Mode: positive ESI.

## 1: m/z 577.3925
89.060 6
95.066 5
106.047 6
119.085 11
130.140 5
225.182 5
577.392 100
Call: Best ion formula, uncertain: C28H58NaO10+. This ion alone may not settle the call. Retention time: 374 s.

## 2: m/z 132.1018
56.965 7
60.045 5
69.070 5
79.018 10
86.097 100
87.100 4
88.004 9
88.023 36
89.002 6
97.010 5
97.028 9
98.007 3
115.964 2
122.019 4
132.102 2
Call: Mass differences fit CH2O2 to 86.097. Fragment formulas: 86.097 C5H12N+, 60.045 C2H6NO+. [M+H]+ of C6H13NO2; a weak lead is Leucine, CC(C)CC(N)C(=O)O or something close to it. Retention time: 375 s.
Candidates for C6H13NO2 [M+H]+, with the chance of each: Leucine, CC(C)CC(N)C(=O)O, p=0.50; Isoleucine, CCC(C)C(N)C(=O)O, p=0.08; Norleucine, CCCCC(N)C(=O)O, p=0.03; something else, p=0.39

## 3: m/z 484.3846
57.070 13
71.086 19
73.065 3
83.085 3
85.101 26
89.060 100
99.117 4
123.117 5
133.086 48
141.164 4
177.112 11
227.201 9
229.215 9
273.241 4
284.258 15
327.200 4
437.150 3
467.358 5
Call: [M+NH4]+ of C24H50O8; a weak lead is CCCCCCCCCCOCCOCCOCCOCCOCCOCCOCCO or something close to it. Likely class: Organooxygen compounds. Retention time: 375 s.
Candidates for C24H50O8 [M+NH4]+, with the chance of each: CCCCCCCCCCOCCOCCOCCOCCOCCOCCOCCO, p=0.66; something else, p=0.34

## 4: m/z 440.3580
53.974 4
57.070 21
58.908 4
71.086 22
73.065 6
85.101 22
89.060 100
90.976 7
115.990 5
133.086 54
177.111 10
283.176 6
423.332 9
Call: Fragments: 133.086 C6H13O3+, 89.060 C4H9O2+, 85.101 C6H13+, 71.086 C5H11+. [M+NH4]+ of C22H46O7; a weak lead is CCCCCCCCCCOCCOCCOCCOCCOCCOCCO or something close to it. Likely class: Organooxygen compounds. Retention time: 375 s.
Candidates for C22H46O7 [M+NH4]+, with the chance of each: CCCCCCCCCCOCCOCCOCCOCCOCCOCCO, p=0.63; CC(C)CCCCCCCOCCOCCOCCOCCOCCOCCO, p=0.06; something else, p=0.31

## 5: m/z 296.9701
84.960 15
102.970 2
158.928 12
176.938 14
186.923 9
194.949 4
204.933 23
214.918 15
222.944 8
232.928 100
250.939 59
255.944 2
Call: Likely inorganic or metal-containing ion. Retention time: 375 s.

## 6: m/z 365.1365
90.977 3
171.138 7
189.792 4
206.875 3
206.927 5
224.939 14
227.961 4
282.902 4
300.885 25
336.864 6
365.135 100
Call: Best ion formula, uncertain: C20H22NaO5+. A better scan would help confirm this. Retention time: 376 s.

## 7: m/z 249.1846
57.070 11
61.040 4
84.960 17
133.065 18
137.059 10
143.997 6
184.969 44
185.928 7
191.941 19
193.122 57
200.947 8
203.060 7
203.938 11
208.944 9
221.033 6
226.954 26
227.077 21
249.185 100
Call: Mass differences fit C4H8 to 193.122. [M+H]+ of C16H24O2; a weak lead is 3',5'-Bis(tert-butyl)-4'-hydroxyacetophenone, CC(=O)c1cc(C(C)(C)C)c(O)c(C(C)(C)C)c1 or something close to it. Retention time: 376 s.

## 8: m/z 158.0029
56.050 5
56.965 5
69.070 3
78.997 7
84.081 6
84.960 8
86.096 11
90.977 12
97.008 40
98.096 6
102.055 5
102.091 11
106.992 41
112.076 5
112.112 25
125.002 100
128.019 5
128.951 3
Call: Unknown. Retention time: 377 s.

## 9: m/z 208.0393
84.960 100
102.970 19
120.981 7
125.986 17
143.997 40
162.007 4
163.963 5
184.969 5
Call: Probably not a sample metabolite as such: calcium adduct ion, CaC7H10N3O2+. Retention time: 377 s.

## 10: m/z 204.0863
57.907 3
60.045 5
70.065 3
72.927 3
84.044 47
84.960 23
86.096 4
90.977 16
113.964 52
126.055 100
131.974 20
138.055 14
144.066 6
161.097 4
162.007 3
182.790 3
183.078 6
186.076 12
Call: Mass differences fit H2O to 186.076. [M+H-H2O]+ of C8H15NO6; a weak lead is N-acetylglucosamine, CC(=O)NC1C(O)OC(CO)C(O)C1O or something close to it. Likely class: Organooxygen compounds. Retention time: 377 s.
Candidates, with the chance of each: N-acetylglucosamine, CC(=O)NC1C(O)OC(CO)C(O)C1O as [M+H-H2O]+, p=0.18; N-Acetyl-D-Mannosamine, CC(=O)NC(C=O)C(O)C(O)C(O)CO as [M+H-H2O]+, p=0.04; CC1=NC2C(O1)OC(CO)C(O)C2O as [M+H]+, p=0.03; something else, p=0.75

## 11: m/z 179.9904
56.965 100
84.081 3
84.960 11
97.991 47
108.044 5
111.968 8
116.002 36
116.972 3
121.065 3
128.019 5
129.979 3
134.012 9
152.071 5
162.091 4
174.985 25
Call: Probably not a sample metabolite as such: calcium adduct ion, CaC5H6N3S+. Retention time: 378 s.

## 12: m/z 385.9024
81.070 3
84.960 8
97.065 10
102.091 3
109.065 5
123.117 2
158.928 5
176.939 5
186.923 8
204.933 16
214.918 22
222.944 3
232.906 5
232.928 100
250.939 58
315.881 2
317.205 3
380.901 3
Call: Likely inorganic or metal-containing ion. Retention time: 378 s.

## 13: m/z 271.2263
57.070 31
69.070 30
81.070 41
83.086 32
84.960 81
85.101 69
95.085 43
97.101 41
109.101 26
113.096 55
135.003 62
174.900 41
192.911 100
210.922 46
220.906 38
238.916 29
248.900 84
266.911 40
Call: Small ions: 113.096 C7H13O+, 95.085 C7H11+, 85.101 C6H13+. Retention time: 380 s.

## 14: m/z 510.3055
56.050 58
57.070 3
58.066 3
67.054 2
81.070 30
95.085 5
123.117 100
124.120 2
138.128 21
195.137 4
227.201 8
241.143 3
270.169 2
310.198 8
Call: Peaks explained: 138.128 C9H16N+, 123.117 C9H15+, 81.070 C6H9+, 56.050 C3H6N+. Best ion formula, uncertain: C27H44NO8+. Retention time: 381 s.

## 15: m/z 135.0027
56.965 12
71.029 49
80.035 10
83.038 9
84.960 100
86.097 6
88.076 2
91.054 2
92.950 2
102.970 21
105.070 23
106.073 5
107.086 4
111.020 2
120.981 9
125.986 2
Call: No annotation. Retention time: 382 s.

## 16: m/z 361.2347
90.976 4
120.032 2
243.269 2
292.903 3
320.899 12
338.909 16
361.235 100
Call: Ion formula C20H34NaO4+; adduct and structure open. This ion alone may not settle the call. Retention time: 382 s.

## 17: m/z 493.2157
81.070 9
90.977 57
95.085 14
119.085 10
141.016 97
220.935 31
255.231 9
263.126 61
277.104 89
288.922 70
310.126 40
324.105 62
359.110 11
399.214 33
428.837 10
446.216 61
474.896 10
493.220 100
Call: Small ions: 119.085 C9H11+, 95.085 C7H11+, 81.070 C6H9+. Retention time: 382 s.

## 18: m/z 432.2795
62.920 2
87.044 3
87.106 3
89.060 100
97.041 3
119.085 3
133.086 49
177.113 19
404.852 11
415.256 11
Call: Fragments: 177.113 C8H17O4+, 133.086 C6H13O3+, 89.060 C4H9O2+. Likely Nonaethylene glycol, OCCOCCOCCOCCOCCOCCOCCOCCOCCO (C18H38O10, [M+NH4]+). Likely class: Organooxygen compounds. Retention time: 383 s.
Candidates for C18H38O10 [M+NH4]+, with the chance of each: Nonaethylene glycol, OCCOCCOCCOCCOCCOCCOCCOCCOCCO, p=0.87; something else, p=0.13

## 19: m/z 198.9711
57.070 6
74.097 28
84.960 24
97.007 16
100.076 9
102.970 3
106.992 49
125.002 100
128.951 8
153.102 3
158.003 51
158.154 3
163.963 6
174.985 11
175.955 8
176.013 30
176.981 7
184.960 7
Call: Likely inorganic or metal-containing ion. A better scan would help confirm this. Retention time: 383 s.

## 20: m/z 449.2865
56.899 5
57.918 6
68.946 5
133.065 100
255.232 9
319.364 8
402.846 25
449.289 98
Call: Tentatively CC(C)(C)CC(C)(C)c1ccc(OCCOCCOCCOCCOCCO)cc1 (C24H42O6, [M+Na]+). This ion alone may not settle the call. Retention time: 383 s.

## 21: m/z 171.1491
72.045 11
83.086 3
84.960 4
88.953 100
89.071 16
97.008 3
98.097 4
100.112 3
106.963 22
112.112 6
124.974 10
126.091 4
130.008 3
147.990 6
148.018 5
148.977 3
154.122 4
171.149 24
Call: Best ion formula, uncertain: C9H19N2O+. Some main peaks are unassigned, so the spectrum may be mixed. Retention time: 384 s.

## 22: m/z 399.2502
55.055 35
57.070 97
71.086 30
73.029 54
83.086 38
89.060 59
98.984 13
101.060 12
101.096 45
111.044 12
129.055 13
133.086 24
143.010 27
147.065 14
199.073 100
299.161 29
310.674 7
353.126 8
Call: Likely Tri(butoxyethyl)phosphate, CCCCOCCOP(=O)(OCCOCCCC)OCCOCCCC (C18H39O7P, [M+H]+). Retention time: 385 s.
Candidates for C18H39O7P [M+H]+, with the chance of each: Tri(butoxyethyl)phosphate, CCCCOCCOP(=O)(OCCOCCCC)OCCOCCCC, p=0.73; something else, p=0.27

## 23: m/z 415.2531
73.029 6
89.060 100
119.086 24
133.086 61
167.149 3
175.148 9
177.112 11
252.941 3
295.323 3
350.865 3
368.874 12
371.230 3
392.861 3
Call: Main product ions: 133.086 C6H13O3+, 89.060 C4H9O2+. Likely Nonaethylene glycol, OCCOCCOCCOCCOCCOCCOCCOCCOCCO (C18H38O10, [M+H]+). Likely class: Organooxygen compounds. Retention time: 385 s.
Candidates for C18H38O10 [M+H]+, with the chance of each: Nonaethylene glycol, OCCOCCOCCOCCOCCOCCOCCOCCOCCO, p=0.87; something else, p=0.13

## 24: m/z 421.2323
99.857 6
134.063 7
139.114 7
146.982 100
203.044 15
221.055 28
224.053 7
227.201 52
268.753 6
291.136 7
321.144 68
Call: Ranked ion formulas (unconfirmed): C18H39NaO7P+ 0.72. The first would be C18H39O7P as [M+Na]+. Under C18H39NaO7P+: assigned ions: 321.144 C12H27NaO6P+, 227.201 C14H27O2+, 221.055 C6H15NaO5P+, 203.044 C6H13NaO4P+, 146.982 C2H5NaO4P+. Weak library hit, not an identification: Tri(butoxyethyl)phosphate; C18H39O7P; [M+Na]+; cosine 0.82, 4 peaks. Retention time: 386 s.

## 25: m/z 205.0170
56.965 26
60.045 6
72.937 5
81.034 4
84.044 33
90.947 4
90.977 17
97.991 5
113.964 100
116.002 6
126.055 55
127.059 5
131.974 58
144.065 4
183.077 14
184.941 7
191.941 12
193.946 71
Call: Probably not a sample metabolite as such: iron adduct ion, FeC7H9N4+. A better scan would help confirm this. Retention time: 386 s.

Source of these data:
MS platform: Q Exactive
Study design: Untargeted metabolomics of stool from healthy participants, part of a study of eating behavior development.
Run type: blank
Method: C18 RP-UHPLC, Q Exactive, positive mode
Data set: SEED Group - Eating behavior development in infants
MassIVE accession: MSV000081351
